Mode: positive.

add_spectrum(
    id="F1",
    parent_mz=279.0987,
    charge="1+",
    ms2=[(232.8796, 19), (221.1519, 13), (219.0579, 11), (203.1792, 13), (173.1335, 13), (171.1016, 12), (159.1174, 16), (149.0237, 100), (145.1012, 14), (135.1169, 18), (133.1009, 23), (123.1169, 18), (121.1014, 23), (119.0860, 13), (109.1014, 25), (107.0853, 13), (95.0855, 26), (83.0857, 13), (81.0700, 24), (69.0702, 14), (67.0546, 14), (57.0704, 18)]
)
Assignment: By mass alone: 133.1009 C10H13+, 121.1014 C9H13+, 109.1014 C8H13+, 95.0855 C7H11+, 81.0700 C6H9+. Candidate ion formulas, none certain: C11H20O6P+ 0.34; C13H15N2O5+ 0.12. RT 238 s.

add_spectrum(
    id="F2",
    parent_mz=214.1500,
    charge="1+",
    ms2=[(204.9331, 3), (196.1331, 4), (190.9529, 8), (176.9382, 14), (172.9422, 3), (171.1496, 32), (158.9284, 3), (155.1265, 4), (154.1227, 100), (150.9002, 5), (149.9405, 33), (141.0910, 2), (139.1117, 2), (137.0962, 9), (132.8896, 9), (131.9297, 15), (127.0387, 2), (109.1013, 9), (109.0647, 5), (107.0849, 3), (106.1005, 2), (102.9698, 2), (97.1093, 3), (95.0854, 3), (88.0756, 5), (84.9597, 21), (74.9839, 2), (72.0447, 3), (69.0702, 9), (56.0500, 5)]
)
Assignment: Unknown. RT 85 s.

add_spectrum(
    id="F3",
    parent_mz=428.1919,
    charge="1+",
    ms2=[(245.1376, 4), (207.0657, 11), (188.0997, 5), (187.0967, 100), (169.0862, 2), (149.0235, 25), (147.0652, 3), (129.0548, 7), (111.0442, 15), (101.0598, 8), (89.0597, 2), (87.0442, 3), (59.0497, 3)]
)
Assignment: Candidate ion formulas, none certain: C20H30NO9+ 0.85. Top candidate: [M+NH4]+ of C20H26O9. RT 179 s.

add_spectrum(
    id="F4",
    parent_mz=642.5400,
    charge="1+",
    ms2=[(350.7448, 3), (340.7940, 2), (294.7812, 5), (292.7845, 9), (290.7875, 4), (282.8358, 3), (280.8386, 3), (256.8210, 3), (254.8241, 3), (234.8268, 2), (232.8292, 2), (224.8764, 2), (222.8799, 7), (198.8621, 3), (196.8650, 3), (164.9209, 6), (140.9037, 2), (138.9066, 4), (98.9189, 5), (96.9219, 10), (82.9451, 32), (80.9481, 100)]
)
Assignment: Likely inorganic or metal-containing ion. (p = 0.65). RT 18 s.

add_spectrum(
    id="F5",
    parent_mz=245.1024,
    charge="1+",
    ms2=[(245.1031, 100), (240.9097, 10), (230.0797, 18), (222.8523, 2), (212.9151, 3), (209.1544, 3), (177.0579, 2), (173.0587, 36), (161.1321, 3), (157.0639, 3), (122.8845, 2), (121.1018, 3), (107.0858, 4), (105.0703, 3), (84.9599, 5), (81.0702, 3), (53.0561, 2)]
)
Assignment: By mass alone: 107.0858 C8H11+, 105.0703 C8H9+, 81.0702 C6H9+. Candidate ion formulas, none certain: C12H13N4O2+ 0.15. RT 156 s.

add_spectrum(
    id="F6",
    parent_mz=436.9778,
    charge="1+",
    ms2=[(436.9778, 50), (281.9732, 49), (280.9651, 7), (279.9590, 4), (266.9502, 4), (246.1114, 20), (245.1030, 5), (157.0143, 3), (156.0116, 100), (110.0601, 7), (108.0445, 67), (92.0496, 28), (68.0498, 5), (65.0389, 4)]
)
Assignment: By mass alone: 92.0496 C6H6N+, 68.0498 C4H6N+. RT 194 s.

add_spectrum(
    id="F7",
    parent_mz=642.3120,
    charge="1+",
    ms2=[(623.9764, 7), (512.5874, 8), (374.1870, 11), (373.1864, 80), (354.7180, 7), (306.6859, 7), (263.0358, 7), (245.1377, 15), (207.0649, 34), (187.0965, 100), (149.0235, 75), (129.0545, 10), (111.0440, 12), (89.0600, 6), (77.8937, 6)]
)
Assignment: By mass alone: 89.0600 C4H9O2+. Candidate ion formulas, none certain: C31H48NO13+ 0.44. RT 214 s.

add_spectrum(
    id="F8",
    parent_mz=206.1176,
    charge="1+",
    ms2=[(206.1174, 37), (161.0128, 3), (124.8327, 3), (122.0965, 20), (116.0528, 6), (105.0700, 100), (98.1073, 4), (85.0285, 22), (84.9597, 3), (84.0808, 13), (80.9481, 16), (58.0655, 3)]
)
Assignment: C12H16NO2+; most likely C12H15NO2 as [M+H]+. No structure assigned. (p = 0.82). RT 93 s.
Candidates for C12H15NO2 [M+H]+, with the chance of each: 4-oxo-N-(2-phenylethyl)butanamide, O=CCCC(=O)NCCc1ccccc1: 0.47; other: 0.53

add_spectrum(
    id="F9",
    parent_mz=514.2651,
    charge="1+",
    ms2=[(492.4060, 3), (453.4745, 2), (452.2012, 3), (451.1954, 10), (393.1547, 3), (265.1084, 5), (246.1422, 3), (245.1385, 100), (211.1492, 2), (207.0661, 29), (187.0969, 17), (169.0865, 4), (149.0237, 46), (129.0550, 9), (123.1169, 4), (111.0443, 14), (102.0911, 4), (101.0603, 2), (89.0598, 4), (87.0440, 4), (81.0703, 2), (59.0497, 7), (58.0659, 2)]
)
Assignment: By mass alone: 129.0550 C6H9O3+, 111.0443 C6H7O2+, 59.0497 C3H7O+. Candidate ion formulas, none certain: C25H40NO10+ 0.71. Top candidate: [M+NH4]+ of C25H36O10. RT 190 s.

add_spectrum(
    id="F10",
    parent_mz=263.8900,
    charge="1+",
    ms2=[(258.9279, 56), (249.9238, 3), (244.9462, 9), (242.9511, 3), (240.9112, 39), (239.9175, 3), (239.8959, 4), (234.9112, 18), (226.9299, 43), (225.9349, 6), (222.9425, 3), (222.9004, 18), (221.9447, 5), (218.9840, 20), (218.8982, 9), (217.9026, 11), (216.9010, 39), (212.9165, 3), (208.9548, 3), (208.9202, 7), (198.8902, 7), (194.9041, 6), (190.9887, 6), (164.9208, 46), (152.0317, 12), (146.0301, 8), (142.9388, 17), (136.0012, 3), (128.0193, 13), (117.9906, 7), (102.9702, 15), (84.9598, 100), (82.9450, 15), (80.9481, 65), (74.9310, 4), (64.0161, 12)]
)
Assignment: Likely inorganic or metal-containing ion. (p = 0.80). RT 20 s.

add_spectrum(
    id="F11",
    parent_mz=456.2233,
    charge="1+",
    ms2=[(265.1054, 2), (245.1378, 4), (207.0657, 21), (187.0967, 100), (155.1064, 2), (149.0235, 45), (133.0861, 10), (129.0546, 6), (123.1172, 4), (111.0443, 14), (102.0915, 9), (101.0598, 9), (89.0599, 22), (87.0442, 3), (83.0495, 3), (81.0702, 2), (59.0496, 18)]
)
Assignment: By mass alone: 111.0443 C6H7O2+, 89.0599 C4H9O2+, 59.0496 C3H7O+. Commonly read as 89.0599 (polyethylene glycol unit), though other structures fit. Candidate ion formulas, none certain: C22H34NO9+ 0.75. RT 179 s.

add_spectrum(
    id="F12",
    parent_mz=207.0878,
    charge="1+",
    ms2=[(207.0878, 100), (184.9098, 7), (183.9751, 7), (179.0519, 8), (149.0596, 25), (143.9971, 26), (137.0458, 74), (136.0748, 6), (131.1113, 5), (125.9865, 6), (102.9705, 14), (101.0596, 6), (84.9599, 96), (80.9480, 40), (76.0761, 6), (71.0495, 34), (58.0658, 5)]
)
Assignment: C9H11N4O2+; most likely C9H10N4O2 as [M+H]+. No structure assigned. RT 35 s.

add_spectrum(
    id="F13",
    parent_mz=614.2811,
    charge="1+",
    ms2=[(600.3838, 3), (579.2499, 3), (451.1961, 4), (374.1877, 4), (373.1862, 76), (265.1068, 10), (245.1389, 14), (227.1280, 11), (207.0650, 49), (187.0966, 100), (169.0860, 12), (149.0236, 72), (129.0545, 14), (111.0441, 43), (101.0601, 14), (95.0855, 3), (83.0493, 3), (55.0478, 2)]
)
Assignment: By mass alone: 101.0601 C5H9O2+. Candidate ion formulas, none certain: C29H44NO13+ 0.71. Top candidate: [M+NH4]+ of C29H40O13. RT 215 s.

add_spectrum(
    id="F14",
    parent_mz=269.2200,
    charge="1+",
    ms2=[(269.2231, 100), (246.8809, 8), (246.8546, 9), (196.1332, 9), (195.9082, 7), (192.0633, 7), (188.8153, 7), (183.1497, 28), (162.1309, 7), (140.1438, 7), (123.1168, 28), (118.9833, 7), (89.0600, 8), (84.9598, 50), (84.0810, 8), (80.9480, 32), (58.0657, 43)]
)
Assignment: By mass alone: 89.0600 C4H9O2+, 58.0657 C3H8N+. Commonly read as 89.0600 (polyethylene glycol unit), though other structures fit. RT 42 s.

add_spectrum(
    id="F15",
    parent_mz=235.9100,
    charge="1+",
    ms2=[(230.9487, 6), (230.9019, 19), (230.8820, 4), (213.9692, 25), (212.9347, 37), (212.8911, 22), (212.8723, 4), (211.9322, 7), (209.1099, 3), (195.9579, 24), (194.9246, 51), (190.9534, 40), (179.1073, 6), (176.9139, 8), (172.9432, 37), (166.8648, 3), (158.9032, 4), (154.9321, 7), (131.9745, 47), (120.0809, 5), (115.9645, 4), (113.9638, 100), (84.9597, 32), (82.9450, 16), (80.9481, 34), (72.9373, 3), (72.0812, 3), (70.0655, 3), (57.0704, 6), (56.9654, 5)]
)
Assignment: Likely inorganic or metal-containing ion. (p = 0.65). RT 28 s.

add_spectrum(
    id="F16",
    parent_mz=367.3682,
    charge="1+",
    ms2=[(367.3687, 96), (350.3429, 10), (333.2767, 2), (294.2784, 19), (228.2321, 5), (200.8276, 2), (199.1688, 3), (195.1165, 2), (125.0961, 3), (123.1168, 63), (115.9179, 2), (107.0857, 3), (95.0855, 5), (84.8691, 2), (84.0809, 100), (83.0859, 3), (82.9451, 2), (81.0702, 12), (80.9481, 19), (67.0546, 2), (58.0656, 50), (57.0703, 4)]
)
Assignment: [M+H]+ of C23H46N2O; a weak lead is N-(2,2,6,6-tetramethylpiperidin-4-yl)tetradecanamide, CCCCCCCCCCCCCC(=O)NC1CC(C)(C)NC(C)(C)C1 or something close to it. (p = 0.55). RT 249 s.
Candidates for C23H46N2O [M+H]+, with the chance of each: N-(2,2,6,6-tetramethylpiperidin-4-yl)tetradecanamide, CCCCCCCCCCCCCC(=O)NC1CC(C)(C)NC(C)(C)C1: 0.55; other: 0.45

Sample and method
Source given for the study: environmental samples
MS platform: Q Exactive
Preparation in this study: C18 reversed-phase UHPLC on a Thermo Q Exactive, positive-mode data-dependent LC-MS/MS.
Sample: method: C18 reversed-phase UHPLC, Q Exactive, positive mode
Project: EMP 500 Metabolomics
